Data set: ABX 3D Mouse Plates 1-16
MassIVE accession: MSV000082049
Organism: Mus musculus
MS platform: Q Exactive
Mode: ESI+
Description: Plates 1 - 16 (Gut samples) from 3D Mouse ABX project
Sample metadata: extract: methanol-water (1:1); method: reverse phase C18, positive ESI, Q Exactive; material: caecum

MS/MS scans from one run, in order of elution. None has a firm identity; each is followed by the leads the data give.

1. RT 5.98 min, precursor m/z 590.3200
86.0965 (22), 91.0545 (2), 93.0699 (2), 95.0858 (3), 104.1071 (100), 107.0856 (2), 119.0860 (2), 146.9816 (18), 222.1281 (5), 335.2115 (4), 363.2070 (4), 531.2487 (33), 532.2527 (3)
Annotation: Tentatively the lipid LPC 22:6 (C30H50NO7P, [M+Na]+).
Fragment ions: 86.0965 C5H12N+; 104.1071 C5H14NO+; 146.9816 C2H5NaO4P+; 222.1281 C16H16N+; 363.2070 C19H33NaO3P+; 531.2487 C27H41NaO7P+

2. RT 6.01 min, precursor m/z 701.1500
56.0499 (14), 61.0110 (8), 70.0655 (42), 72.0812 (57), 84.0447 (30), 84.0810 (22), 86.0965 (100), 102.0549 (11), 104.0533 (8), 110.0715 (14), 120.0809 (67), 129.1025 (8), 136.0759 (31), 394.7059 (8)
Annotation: Low-mass fragments fit 136.0759 C8H10NO+, 129.1025 C6H13N2O+, 120.0809 C8H10N+, 110.0715 C5H8N3+, 102.0549 C4H8NO2+, 86.0965 C5H12N+, 84.0810 C5H10N+, 84.0447 C4H6NO+, 72.0812 C4H10N+, 70.0655 C4H8N+, 56.0499 C3H6N+. No confident formula. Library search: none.

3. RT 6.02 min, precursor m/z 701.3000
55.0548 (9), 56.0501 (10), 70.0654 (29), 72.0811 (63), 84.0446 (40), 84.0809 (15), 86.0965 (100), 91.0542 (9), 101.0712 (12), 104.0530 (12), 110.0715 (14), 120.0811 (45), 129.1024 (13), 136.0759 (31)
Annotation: Low-mass fragments fit 136.0759 C8H10NO+, 129.1024 C6H13N2O+, 120.0811 C8H10N+, 110.0715 C5H8N3+, 101.0712 C4H9N2O+, 91.0542 C7H7+, 86.0965 C5H12N+, 84.0809 C5H10N+, 84.0446 C4H6NO+, 72.0811 C4H10N+, 70.0654 C4H8N+, 56.0501 C3H6N+, 55.0548 C4H7+. No confident formula. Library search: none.

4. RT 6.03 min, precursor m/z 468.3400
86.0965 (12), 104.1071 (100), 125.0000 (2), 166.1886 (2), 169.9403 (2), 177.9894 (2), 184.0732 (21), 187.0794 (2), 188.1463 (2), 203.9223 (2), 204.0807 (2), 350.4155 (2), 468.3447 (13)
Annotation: Low-mass fragments fit 104.1071 C5H14NO+, 86.0965 C5H12N+. No confident formula. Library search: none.

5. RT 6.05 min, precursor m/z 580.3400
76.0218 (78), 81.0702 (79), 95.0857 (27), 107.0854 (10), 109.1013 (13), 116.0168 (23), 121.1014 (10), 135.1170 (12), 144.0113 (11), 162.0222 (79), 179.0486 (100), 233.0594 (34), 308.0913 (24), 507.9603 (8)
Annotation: C30H50N3O6S+; most likely C30H49N3O6S as [M+H]+. No structure assigned. Class: Carboxylic acids and derivatives.
Candidates for C30H49N3O6S [M+H]+, with the chance of each: CC(C)=CCCC(C)=CCCC(C)=CCCC(C)=CCSCC(NC(=O)CCC(N)C(=O)O)C(=O)NCC(=O)O, p=0.47; CC(C)=CCCC(C)=CCCC(C)=CCCC(C)=CCNC(CCC(=O)NC(CS)C(=O)NCC(=O)O)C(=O)O, p=0.14; not listed, p=0.39
Fragment ions: 76.0218 C2H6NS+; 81.0702 C6H9+; 95.0857 C7H11+; 107.0854 C8H11+; 109.1013 C8H13+; 116.0168 C4H6NOS+; 121.1014 C9H13+; 135.1170 C10H15+; 144.0113 C5H6NO2S+; 162.0222 C5H8NO3S+

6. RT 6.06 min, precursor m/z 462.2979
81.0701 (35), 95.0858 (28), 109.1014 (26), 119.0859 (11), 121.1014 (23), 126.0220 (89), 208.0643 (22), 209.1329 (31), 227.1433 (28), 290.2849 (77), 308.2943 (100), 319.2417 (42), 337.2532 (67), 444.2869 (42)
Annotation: Tentatively the lipid LPE 18:1 (C23H46NO7P, [M+H-H2O]+). This ion alone may not settle the call.
Fragment ions: 81.0701 C6H9+; 95.0858 C7H11+; 109.1014 C8H13+; 119.0859 C9H11+; 121.1014 C9H13+; 209.1329 C16H17+; 227.1433 C16H19O+; 290.2849 C20H36N+; 308.2943 C20H38NO+; 444.2869 C23H43NO5P+

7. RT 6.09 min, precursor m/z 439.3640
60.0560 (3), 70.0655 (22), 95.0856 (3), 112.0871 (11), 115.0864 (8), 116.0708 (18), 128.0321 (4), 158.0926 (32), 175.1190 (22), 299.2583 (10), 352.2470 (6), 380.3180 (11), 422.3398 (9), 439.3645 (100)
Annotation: Tentatively the lipid FA 18:1 amide of arginine (C24H46N4O3, [M+H]+).
Fragment ions: 70.0655 C4H8N+; 95.0856 C7H11+; 112.0871 C5H10N3+; 115.0864 C5H11N2O+; 116.0708 C5H10NO2+; 158.0926 C6H12N3O2+; 175.1190 C6H15N4O2+; 299.2583 C18H35O3+; 422.3398 C24H44N3O3+; 439.3645 C24H47N4O3+ precursor

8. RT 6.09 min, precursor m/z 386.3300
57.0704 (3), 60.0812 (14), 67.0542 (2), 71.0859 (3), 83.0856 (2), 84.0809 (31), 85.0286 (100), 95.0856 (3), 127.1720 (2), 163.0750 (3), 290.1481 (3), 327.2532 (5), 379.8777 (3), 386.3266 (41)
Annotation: Low-mass fragments fit 85.0286 C4H5O2+, 84.0809 C5H10N+, 60.0812 C3H10N+. No confident formula. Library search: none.

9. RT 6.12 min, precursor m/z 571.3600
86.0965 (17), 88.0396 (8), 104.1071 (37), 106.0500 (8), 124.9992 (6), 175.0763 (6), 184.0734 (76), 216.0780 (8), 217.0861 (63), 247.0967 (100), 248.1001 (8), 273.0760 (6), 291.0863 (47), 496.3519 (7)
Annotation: Tentatively the lipid LPC 22:5 (C30H52NO7P, [M+H]+). The selected precursor is its M+1 isotope peak.

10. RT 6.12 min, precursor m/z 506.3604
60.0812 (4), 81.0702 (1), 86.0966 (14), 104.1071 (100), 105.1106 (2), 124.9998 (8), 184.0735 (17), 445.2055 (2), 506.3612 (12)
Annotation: Probably LPC O-18:2, C26H52NO6P, as [M+H]+.
Fragment ions: 60.0812 C3H10N+; 86.0966 C5H12N+; 104.1071 C5H14NO+; 124.9998 C2H6O4P+; 184.0735 C5H15NO4P+; 506.3612 C26H53NO6P+ precursor

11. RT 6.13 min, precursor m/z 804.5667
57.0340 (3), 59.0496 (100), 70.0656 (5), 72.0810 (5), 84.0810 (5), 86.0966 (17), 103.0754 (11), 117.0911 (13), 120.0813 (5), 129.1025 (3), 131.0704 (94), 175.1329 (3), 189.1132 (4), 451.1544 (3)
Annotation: Best ion formula, uncertain: C39H82NO15+.
Candidates for C39H78O15 [M+NH4]+, with the chance of each: CC(O)COC(C)COC(C)COC(C)COC(C)COC(C)COC(C)COC(C)COC(C)COC(C)COC(C)COC(C)COC(C)C(=O)O (in silico), p=0.11; CC(O)COC(C)COC(C)COC(C)COC(C)COC(C)COC(C)COC(C)COC(C)COC(C)COC(C)COC(C)COCCC(=O)O, p=0.06; not listed, p=0.83
Fragment ions: 59.0496 C3H7O+; 103.0754 C5H11O2+; 117.0911 C6H13O2+; 131.0704 C6H11O3+

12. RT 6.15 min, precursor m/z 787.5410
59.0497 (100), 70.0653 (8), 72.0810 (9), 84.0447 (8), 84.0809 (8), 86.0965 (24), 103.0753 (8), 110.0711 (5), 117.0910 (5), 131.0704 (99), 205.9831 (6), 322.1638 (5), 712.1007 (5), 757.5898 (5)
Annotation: Low-mass fragments fit 131.0704 C6H11O3+, 103.0753 C5H11O2+, 86.0965 C5H12N+, 84.0809 C5H10N+, 84.0447 C4H6NO+, 72.0810 C4H10N+, 70.0653 C4H8N+, 59.0497 C3H7O+. No confident formula. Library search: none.

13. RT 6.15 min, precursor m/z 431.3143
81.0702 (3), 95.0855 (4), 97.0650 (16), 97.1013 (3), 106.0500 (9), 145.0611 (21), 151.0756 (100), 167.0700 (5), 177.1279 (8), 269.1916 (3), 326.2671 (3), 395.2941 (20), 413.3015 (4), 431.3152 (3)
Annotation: Likely CC(CCCC(C)C1CCC2C3C(O)CC4=CC(=O)CCC4(C)C3CCC12C)C(=O)O (C27H42O4, [M+H]+). A better scan would help confirm this.
Candidates for C27H42O4 [M+H]+, with the chance of each: CC(CCCC(C)C1CCC2C3C(O)CC4=CC(=O)CCC4(C)C3CCC12C)C(=O)O, p=0.72; not listed, p=0.28
Fragment ions: 95.0855 C7H11+; 97.0650 C6H9O+; 151.0756 C9H11O2+; 167.0700 C9H11O3+; 177.1279 C12H17O+; 395.2941 C27H39O2+; 431.3152 C27H43O4+ precursor

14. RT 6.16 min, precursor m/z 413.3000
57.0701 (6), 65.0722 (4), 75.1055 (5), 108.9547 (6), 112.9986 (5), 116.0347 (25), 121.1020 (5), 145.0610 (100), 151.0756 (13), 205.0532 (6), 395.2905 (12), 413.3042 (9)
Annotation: Best ion formula, uncertain: C22H41N2O5+. A better scan would help confirm this.
Fragment ions: 57.0701 C4H9+; 112.9986 C3HN2O3+; 116.0347 C4H6NO3+; 121.1020 C9H13+; 145.0610 C5H9N2O3+; 151.0756 C9H11O2+; 395.2905 C22H39N2O4+; 413.3042 C22H41N2O5+ precursor

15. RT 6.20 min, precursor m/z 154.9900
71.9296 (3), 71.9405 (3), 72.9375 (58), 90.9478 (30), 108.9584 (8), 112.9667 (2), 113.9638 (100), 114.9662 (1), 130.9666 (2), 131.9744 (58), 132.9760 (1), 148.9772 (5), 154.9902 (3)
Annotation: Reads as inorganic or metal-containing ion.
